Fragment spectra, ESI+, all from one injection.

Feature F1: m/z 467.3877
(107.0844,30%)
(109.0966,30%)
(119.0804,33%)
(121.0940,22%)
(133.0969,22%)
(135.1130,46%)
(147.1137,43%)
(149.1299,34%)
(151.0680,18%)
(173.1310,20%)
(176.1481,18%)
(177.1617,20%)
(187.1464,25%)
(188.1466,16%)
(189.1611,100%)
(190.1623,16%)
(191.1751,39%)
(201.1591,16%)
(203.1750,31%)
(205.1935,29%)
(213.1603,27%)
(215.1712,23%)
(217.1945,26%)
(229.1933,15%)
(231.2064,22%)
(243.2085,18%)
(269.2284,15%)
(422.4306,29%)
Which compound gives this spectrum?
Composition C32H51O2+; not identified further. Some main peaks are unassigned, so the spectrum may be mixed. Retention 9.0 min.

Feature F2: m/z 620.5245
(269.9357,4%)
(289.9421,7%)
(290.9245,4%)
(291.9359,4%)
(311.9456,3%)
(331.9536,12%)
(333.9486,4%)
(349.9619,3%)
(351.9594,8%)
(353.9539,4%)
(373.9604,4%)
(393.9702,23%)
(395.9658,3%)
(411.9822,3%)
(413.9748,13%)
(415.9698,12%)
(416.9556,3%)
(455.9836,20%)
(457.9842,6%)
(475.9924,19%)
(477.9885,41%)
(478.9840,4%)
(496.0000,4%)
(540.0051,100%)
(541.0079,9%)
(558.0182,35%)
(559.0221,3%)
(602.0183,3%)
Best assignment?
Tentative composition C38H70NO5+. Some main peaks are unassigned, so the spectrum may be mixed. Retention 9.0 min.

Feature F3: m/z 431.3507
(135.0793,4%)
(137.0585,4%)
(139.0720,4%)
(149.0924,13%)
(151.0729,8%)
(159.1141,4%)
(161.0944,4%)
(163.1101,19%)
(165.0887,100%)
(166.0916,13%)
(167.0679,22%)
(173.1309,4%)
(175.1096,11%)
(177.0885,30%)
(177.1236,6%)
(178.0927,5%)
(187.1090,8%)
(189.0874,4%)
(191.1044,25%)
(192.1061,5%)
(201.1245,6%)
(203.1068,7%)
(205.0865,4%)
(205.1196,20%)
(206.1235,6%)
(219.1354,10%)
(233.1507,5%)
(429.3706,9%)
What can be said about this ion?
Tentative composition C28H47O3+. This scan alone may not settle the call. Some main peaks are unassigned, so the spectrum may be mixed. Retention 9.1 min.

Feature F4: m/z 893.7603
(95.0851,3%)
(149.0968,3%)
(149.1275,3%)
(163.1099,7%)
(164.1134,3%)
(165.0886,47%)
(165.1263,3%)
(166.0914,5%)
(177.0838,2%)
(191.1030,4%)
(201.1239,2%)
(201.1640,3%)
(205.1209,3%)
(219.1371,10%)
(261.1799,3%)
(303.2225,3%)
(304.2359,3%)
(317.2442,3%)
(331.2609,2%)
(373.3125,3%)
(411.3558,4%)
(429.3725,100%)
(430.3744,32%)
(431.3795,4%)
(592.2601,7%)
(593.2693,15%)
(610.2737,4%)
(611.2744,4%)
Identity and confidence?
Tentative composition C58H101O6+. This scan alone may not settle the call. Confidence 0.81. Retention 9.2 min.

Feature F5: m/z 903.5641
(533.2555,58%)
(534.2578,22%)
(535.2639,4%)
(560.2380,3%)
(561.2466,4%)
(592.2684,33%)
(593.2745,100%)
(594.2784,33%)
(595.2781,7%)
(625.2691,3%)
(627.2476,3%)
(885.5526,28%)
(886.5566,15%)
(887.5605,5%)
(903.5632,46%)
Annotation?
Tentative composition C55H75N4O7+. Confidence 0.63. Retention 9.2 min.

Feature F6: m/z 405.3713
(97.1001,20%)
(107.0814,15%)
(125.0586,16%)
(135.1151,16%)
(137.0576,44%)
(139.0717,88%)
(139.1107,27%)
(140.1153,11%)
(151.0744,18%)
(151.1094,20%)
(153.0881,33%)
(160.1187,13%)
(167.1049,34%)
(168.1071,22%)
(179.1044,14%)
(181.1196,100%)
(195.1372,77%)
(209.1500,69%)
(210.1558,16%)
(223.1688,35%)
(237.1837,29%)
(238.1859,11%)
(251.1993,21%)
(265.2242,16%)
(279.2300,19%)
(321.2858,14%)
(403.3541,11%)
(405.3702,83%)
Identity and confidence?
Tentative composition C27H49O2+. This scan alone may not settle the call. Some main peaks are unassigned, so the spectrum may be mixed. Retention 9.2 min.

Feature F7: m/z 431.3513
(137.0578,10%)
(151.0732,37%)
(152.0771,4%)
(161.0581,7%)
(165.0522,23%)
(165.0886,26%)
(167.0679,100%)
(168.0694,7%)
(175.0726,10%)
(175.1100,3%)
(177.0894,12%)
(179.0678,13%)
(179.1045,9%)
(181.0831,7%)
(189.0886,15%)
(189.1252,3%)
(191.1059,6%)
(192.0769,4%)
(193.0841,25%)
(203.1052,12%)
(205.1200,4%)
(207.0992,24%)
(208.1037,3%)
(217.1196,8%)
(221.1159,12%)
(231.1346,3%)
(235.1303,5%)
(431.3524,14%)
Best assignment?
Tentative composition C28H47O3+. This scan alone may not settle the call. Some main peaks are unassigned, so the spectrum may be mixed. Retention 9.2 min.

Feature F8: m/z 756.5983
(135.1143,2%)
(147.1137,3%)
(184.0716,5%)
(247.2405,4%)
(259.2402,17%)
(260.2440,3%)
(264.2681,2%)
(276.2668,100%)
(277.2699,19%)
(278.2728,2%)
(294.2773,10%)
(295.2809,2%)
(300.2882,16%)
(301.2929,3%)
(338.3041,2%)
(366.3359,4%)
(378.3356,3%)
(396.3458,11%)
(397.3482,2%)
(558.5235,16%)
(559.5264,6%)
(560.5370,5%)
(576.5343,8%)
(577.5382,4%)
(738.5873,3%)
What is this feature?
Tentative composition C43H82NO9+. This scan alone may not settle the call. Retention 9.3 min.

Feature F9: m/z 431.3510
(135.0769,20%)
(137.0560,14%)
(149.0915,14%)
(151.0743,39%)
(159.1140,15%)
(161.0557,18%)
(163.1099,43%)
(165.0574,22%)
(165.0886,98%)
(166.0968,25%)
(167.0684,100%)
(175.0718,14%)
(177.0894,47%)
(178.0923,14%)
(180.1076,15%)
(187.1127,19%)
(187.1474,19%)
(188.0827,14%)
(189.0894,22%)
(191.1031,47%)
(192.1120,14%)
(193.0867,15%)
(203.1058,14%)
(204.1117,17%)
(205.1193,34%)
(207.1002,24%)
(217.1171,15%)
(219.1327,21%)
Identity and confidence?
Tentative composition C28H47O3+. This scan alone may not settle the call. Some main peaks are unassigned, so the spectrum may be mixed. Retention 9.3 min.

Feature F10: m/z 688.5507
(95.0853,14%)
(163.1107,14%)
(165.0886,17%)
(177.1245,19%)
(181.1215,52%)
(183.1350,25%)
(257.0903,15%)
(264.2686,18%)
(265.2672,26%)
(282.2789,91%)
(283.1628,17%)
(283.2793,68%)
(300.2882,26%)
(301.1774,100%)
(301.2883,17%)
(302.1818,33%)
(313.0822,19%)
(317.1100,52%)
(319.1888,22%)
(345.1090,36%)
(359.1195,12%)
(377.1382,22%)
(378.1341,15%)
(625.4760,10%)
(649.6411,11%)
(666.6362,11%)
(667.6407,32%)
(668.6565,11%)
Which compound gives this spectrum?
Low-mass fragments fit 95.0853 C7H11+. Retention 9.3 min.

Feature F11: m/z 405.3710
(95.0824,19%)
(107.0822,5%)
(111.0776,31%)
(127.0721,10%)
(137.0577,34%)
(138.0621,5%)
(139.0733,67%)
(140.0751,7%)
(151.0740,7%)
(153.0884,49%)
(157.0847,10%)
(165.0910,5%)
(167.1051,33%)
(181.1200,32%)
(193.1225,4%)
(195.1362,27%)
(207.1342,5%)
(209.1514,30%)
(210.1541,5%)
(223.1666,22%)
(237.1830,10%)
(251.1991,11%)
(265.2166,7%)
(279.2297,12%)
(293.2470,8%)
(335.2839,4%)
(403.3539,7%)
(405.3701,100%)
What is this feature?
Tentative composition C27H49O2+. This scan alone may not settle the call. Some main peaks are unassigned, so the spectrum may be mixed. Retention 9.3 min.

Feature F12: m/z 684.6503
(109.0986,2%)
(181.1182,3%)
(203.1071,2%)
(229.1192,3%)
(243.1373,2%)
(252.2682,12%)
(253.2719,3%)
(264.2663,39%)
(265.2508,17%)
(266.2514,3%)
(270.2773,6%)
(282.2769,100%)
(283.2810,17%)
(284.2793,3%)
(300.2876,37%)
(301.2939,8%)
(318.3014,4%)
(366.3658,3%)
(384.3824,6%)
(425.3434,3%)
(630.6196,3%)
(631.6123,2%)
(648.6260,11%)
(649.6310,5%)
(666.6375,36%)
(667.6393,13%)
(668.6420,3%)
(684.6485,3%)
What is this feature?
Composition C42H86NO5+; not identified further. This scan alone may not settle the call. Retention 9.3 min.

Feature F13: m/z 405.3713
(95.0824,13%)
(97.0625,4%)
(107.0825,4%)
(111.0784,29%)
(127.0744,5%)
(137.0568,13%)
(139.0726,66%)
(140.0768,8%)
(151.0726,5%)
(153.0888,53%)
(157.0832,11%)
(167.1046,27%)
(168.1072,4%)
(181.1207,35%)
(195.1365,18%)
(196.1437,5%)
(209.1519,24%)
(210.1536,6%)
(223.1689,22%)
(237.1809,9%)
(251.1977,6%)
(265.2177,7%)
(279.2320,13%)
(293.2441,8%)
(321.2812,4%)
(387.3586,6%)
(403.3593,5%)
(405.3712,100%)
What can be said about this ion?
Tentative composition C27H49O2+. This scan alone may not settle the call. Some main peaks are unassigned, so the spectrum may be mixed. Retention 9.4 min.

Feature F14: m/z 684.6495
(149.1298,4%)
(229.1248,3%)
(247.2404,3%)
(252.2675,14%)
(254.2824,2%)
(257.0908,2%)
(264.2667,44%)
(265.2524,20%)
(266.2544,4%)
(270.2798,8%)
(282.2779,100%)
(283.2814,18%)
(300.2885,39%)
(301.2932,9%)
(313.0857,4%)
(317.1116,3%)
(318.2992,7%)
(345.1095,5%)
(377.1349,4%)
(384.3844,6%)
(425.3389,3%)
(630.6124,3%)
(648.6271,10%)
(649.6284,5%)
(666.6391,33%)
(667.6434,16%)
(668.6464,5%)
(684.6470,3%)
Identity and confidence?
Tentatively the lipid Cer 42:0;O4 (C42H85NO5, [M+H]+). Confidence 0.53. Retention 9.4 min.

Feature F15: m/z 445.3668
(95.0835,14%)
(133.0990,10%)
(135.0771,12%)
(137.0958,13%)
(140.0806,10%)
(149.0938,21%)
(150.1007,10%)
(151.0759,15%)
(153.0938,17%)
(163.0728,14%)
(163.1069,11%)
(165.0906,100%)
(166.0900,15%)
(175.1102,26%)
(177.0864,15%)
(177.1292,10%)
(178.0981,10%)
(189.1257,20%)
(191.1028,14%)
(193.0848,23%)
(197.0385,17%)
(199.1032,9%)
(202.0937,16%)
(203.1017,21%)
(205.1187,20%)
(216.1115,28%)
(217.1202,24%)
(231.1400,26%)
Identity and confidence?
Tentative composition C29H49O3+. Retention 9.4 min.

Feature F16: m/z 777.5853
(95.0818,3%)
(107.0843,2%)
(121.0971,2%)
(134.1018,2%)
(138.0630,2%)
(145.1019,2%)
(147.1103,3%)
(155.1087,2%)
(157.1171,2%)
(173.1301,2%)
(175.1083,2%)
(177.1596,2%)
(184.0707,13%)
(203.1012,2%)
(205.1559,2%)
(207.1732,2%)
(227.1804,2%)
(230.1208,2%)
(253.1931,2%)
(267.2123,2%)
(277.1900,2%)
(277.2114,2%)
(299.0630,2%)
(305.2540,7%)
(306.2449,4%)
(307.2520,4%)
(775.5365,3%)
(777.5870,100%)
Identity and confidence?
Low-mass fragments fit 145.1019 C11H13+, 121.0971 C4H13N2O2+. Retention 9.5 min.

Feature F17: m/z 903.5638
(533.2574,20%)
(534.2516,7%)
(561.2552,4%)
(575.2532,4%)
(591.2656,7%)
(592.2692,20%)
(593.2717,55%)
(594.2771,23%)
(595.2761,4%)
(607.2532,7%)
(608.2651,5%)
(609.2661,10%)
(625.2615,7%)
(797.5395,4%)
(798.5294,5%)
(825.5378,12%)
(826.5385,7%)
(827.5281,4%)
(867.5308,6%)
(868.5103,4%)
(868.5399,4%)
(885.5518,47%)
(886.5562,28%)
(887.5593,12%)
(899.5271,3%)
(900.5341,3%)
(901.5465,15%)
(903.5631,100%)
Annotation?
Likely formula C55H74N4O7 ([M+H]+, ion C55H75N4O7+). Retention 9.5 min.

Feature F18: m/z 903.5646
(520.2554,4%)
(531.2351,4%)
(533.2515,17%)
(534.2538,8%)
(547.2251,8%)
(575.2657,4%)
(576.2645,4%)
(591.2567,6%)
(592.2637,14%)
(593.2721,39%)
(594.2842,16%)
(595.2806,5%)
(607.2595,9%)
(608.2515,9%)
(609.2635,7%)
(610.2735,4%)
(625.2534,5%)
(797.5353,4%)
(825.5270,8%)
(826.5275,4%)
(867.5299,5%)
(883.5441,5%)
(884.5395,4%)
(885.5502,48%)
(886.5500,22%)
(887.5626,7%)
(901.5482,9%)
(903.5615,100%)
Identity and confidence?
Likely formula C55H74N4O7 ([M+H]+, ion C55H75N4O7+). Retention 9.5 min.

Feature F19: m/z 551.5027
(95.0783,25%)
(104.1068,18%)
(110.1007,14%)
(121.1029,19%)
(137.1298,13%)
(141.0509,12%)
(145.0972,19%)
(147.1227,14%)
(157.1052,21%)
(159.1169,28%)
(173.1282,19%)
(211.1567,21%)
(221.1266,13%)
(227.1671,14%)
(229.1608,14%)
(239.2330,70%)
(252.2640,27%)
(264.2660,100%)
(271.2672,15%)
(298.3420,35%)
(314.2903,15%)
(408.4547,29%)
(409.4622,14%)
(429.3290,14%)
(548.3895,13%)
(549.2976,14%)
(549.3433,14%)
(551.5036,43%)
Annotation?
Low-mass fragments fit 159.1169 C12H15+, 145.0972 C6H13N2O2+, 104.1068 C5H14NO+. Retention 9.5 min.

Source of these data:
Species: Atta texana
Instrument: maXis
Extract: dichloromethane-methanol (2:1)
Method: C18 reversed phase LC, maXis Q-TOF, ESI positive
Material: fungus garden
Setting: fungus garden layer A
Title: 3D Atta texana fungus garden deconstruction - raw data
